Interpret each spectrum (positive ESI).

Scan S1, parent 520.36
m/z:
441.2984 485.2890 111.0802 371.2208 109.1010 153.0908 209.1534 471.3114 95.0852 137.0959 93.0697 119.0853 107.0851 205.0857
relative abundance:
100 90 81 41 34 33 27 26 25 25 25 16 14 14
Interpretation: By mass alone: 137.0959 C9H13O+, 119.0853 C9H11+, 111.0802 C7H11O+, 109.1010 C8H13+, 107.0851 C8H11+, 95.0852 C7H11+, 93.0697 C7H9+. Formula: undetermined. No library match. Eluted at 11.1 min.

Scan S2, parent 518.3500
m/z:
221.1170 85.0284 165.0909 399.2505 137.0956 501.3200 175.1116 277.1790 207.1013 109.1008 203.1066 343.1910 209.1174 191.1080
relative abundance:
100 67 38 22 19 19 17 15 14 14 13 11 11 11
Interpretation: By mass alone: 165.0909 C10H13O2+, 137.0956 C9H13O+, 109.1008 C8H13+, 85.0284 C4H5O2+. Formula: undetermined. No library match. Eluted at 11.1 min.

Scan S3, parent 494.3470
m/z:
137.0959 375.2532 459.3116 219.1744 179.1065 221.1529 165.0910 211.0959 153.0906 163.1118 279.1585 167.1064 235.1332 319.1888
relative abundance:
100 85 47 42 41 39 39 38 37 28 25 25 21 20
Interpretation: By mass alone: 165.0910 C10H13O2+, 163.1118 C11H15O+, 137.0959 C9H13O+. Formula: undetermined. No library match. Eluted at 10.8 min.

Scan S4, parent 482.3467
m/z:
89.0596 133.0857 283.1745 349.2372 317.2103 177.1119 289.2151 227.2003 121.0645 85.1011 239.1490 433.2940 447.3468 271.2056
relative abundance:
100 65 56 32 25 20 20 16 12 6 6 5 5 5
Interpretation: By mass alone: 121.0645 C8H9O+, 89.0596 C4H9O2+, 85.1011 C6H13+. Possible markers: 89.0596 (polyethylene glycol unit). Formula: undetermined. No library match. Eluted at 11.0 min.

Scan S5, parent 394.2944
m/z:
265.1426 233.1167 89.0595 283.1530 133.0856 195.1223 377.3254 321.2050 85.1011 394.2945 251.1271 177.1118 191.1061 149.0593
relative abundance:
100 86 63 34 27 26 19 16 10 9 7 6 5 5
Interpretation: By mass alone: 89.0595 C4H9O2+, 85.1011 C6H13+. Possible markers: 89.0595 (polyethylene glycol unit). Formula: undetermined. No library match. Eluted at 11.1 min.

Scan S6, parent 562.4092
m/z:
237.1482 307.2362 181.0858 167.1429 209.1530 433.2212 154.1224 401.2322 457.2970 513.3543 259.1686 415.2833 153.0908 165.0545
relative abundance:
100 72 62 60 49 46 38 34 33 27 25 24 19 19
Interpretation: By mass alone: 167.1429 C11H19O+, 154.1224 C9H16NO+, 153.0908 C9H13O2+. Formula: undetermined. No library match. Eluted at 11.3 min.

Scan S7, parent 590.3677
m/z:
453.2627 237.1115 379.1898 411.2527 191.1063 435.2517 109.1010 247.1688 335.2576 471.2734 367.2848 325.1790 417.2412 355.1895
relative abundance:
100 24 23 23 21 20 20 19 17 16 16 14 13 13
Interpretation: By mass alone: 109.1010 C8H13+. Formula: undetermined. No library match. Eluted at 10.8 min.

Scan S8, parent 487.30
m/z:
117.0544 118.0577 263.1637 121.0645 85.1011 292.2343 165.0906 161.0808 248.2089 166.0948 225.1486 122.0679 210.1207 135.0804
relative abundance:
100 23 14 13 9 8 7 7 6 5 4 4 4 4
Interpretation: By mass alone: 161.0808 C7H13O4+, 121.0645 C8H9O+, 117.0544 C5H9O3+, 85.1011 C6H13+. Formula: undetermined. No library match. Eluted at 11.0 min.

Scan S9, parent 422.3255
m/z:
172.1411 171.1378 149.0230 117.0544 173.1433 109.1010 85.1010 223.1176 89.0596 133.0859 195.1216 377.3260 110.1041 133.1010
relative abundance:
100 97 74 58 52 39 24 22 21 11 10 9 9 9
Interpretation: By mass alone: 171.1378 C10H19O2+, 117.0544 C5H9O3+, 109.1010 C8H13+, 89.0596 C4H9O2+, 85.1010 C6H13+. Possible markers: 89.0596 (polyethylene glycol unit). Formula: undetermined. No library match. Eluted at 11.1 min.

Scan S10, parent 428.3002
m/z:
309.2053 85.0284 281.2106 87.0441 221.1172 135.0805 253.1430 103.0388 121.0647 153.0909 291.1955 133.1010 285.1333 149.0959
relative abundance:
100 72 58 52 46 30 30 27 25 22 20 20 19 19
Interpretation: By mass alone: 153.0909 C9H13O2+, 149.0959 C10H13O+, 135.0805 C9H11O+, 121.0647 C8H9O+, 103.0388 C4H7O3+, 87.0441 C4H7O2+, 85.0284 C4H5O2+. Formula: undetermined. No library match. Eluted at 10.7 min.

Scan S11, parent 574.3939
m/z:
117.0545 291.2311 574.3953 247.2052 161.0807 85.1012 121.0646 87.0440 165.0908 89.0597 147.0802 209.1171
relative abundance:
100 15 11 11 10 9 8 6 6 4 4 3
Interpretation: By mass alone: 165.0908 C10H13O2+, 161.0807 C7H13O4+, 121.0646 C8H9O+, 117.0545 C5H9O3+, 87.0440 C4H7O2+, 85.1012 C6H13+. Formula: undetermined. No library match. Eluted at 10.9 min.

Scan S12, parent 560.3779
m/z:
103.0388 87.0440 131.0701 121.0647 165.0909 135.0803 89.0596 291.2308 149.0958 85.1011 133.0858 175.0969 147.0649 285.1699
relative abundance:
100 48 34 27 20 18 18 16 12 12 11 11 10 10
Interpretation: By mass alone: 165.0909 C10H13O2+, 149.0958 C10H13O+, 147.0649 C6H11O4+, 135.0803 C9H11O+, 131.0701 C6H11O3+, 121.0647 C8H9O+, 103.0388 C4H7O3+, 89.0596 C4H9O2+, 87.0440 C4H7O2+, 85.1011 C6H13+. Possible markers: 89.0596 (polyethylene glycol unit). Formula: undetermined. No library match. Eluted at 10.7 min.

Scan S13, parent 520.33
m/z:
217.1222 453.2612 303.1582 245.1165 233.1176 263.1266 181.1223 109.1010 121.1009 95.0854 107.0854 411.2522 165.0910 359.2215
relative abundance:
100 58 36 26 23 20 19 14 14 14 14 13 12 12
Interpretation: By mass alone: 165.0910 C10H13O2+, 121.1009 C9H13+, 109.1010 C8H13+, 107.0854 C8H11+, 95.0854 C7H11+. Formula: undetermined. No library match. Eluted at 10.7 min.

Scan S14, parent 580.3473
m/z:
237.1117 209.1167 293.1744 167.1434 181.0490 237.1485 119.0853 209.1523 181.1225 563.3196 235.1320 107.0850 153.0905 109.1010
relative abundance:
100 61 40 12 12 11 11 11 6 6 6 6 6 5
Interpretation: By mass alone: 119.0853 C9H11+, 109.1010 C8H13+, 107.0850 C8H11+. Formula: undetermined. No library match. Eluted at 11.0 min.

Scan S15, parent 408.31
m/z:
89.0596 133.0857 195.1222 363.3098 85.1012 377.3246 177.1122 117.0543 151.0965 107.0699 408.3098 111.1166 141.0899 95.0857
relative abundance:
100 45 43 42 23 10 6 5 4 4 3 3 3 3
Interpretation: By mass alone: 89.0596 C4H9O2+, 85.1012 C6H13+. Possible markers: 89.0596 (polyethylene glycol unit). Formula: undetermined. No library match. Eluted at 11.1 min.
